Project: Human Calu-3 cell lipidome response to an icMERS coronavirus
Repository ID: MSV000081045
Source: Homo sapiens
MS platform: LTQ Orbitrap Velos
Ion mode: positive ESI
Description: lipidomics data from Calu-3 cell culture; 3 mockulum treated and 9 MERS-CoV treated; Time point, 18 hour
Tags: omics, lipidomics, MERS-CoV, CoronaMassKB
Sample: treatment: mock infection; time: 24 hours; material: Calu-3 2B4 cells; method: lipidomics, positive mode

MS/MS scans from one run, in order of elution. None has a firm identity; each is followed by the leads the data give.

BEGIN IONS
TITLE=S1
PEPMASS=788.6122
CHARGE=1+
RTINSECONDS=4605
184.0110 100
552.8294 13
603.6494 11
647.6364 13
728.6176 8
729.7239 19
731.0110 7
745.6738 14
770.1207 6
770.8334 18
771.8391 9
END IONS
Best ion formula, uncertain: C44H87NO8P+. This scan alone may not settle the call. Much of the strong signal is not assigned to this ion.

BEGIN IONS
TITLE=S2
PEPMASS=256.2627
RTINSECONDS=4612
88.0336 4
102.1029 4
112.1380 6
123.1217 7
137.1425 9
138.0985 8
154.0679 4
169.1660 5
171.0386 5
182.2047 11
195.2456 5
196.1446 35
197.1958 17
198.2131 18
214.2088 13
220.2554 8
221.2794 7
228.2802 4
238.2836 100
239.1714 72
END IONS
Best ion formula, uncertain: C16H34NO+. Much of the strong signal is not assigned to this ion.

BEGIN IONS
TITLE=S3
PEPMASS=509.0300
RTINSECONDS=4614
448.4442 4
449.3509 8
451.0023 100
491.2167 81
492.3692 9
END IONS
Reads as inorganic or metal-containing ion. This scan alone may not settle the call. (p = 0.77)

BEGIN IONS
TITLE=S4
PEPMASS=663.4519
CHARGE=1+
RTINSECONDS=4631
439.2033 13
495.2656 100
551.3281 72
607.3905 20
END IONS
Fragment formulas: 551.3281 C34H48O4P+, 495.2656 C30H40O4P+. Tentatively Tris(2,4-di-tert-butylphenyl)phosphate, CC(C)(C)c1ccc(OP(=O)(Oc2ccc(C(C)(C)C)cc2C(C)(C)C)Oc2ccc(C(C)(C)C)cc2C(C)(C)C)c(C(C)(C)C)c1 (C42H63O4P, [M+H]+). Likely class: Organic phosphoric acids and derivatives. (p = 0.54).
Possible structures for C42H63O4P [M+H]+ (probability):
- Tris(2,4-di-tert-butylphenyl)phosphate, CC(C)(C)c1ccc(OP(=O)(Oc2ccc(C(C)(C)C)cc2C(C)(C)C)Oc2ccc(C(C)(C)C)cc2C(C)(C)C)c(C(C)(C)C)c1: 0.54
- tris(3,5-ditert-butylphenyl) phosphate, CC(C)(C)c1cc(OP(=O)(Oc2cc(C(C)(C)C)cc(C(C)(C)C)c2)Oc2cc(C(C)(C)C)cc(C(C)(C)C)c2)cc(C(C)(C)C)c1: 0.04
- none of these: 0.42

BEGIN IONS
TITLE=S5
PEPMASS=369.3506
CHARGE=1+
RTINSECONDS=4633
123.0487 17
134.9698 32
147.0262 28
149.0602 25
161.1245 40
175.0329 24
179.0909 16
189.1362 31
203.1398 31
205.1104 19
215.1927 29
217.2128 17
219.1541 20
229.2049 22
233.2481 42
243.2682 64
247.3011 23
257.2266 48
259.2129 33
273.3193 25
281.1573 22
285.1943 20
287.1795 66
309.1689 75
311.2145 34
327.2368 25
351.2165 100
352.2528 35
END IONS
The ion is C27H45+. This scan alone may not settle the call. Much of the strong signal is not assigned to this ion.

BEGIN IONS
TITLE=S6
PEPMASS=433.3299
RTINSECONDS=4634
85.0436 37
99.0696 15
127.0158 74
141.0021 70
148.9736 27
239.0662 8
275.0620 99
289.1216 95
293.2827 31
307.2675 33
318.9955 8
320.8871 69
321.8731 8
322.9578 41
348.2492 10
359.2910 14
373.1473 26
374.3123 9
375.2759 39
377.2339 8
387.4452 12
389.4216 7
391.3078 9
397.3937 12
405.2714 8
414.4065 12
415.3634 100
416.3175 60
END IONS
Best ion formula, uncertain: C27H45O4+. Much of the strong signal is not assigned to this ion.

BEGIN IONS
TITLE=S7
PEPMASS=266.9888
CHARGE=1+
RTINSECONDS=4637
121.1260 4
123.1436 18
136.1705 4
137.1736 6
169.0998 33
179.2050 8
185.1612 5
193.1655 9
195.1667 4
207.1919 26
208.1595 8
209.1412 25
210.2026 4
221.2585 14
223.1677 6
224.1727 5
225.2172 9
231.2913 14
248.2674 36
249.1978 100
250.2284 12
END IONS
Reads as inorganic or metal-containing ion. This scan alone may not settle the call. (p = 0.78)

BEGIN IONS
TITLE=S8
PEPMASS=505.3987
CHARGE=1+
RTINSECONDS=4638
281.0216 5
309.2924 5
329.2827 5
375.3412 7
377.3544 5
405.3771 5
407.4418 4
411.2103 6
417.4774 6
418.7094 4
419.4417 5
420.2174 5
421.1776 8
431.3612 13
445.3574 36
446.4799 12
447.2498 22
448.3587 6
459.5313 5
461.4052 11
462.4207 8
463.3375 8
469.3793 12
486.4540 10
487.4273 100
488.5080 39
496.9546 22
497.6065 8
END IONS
Best ion formula, uncertain: C30H53N2O4+. This scan alone may not settle the call.

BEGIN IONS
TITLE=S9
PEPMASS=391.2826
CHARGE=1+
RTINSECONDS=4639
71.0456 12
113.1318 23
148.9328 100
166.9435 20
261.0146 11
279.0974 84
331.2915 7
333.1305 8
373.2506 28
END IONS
Best ion formula, uncertain: C24H39O4+. Much of the strong signal is not assigned to this ion.

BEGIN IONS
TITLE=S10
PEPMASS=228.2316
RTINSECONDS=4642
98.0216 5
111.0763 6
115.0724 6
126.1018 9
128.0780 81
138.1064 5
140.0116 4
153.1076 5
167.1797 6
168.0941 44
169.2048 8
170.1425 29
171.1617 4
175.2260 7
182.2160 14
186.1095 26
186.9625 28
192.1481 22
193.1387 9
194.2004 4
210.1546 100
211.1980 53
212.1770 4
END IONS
The ion is C14H30NO+. This scan alone may not settle the call. Much of the strong signal is not assigned to this ion.

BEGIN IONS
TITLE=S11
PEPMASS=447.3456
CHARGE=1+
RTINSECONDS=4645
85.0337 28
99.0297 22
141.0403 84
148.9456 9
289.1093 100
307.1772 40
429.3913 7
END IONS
Best ion formula, uncertain: C28H47O4+. This scan alone may not settle the call. Much of the strong signal is not assigned to this ion.

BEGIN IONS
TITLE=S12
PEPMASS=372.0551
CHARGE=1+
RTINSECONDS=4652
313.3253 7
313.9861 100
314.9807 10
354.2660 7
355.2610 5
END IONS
Reads as inorganic or metal-containing ion. This scan alone may not settle the call. (p = 0.78)

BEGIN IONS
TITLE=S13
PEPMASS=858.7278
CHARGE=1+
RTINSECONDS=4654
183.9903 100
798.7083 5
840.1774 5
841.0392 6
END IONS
Best ion formula, uncertain: C50H101NO7P+. This ion alone may not settle the call.

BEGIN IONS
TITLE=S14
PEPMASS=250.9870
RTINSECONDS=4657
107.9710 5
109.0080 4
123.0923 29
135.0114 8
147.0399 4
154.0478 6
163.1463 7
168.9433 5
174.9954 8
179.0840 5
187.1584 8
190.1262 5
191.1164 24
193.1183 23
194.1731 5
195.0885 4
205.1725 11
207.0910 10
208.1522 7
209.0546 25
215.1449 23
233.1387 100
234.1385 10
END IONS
Reads as inorganic or metal-containing ion. This scan alone may not settle the call. (p = 0.78)

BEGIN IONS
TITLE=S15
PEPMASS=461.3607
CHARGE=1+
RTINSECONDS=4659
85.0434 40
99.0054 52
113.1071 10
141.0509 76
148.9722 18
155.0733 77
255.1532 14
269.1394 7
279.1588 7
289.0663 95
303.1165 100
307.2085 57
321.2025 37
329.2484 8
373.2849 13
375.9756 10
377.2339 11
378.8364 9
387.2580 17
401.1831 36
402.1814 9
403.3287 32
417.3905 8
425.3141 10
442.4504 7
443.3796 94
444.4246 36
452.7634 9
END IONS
Best ion formula, uncertain: C29H49O4+. This scan alone may not settle the call. Much of the strong signal is not assigned to this ion.

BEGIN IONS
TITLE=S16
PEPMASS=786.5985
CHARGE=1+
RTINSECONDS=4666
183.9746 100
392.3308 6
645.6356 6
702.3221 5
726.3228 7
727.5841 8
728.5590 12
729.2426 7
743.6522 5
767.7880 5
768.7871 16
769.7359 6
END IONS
Main product ions: 728.5590 C41H79NO7P+, 392.3308 C28H42N+. Best ion formula, uncertain: C44H85NO8P+. Much of the strong signal is not assigned to this ion.

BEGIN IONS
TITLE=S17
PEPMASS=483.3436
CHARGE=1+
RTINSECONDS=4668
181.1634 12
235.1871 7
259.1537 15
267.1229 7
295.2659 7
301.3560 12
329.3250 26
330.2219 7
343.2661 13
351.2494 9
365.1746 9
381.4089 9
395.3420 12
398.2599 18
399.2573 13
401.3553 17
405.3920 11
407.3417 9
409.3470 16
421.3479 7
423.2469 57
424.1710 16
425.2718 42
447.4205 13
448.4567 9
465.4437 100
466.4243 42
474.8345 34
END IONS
Best ion formula, uncertain: C29H48NaO4+. This ion alone may not settle the call.

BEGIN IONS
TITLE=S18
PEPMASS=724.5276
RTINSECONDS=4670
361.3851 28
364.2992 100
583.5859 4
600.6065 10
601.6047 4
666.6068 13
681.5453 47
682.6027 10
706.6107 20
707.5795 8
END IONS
The ion is C41H75NO7P+. This scan alone may not settle the call.

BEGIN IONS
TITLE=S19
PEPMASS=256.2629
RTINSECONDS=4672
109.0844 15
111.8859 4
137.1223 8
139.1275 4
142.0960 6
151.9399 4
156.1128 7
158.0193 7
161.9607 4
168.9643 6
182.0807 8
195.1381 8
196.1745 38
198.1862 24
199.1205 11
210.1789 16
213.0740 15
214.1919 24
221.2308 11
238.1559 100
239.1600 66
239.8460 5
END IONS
Best ion formula, uncertain: C16H34NO+. This scan alone may not settle the call. Much of the strong signal is not assigned to this ion.
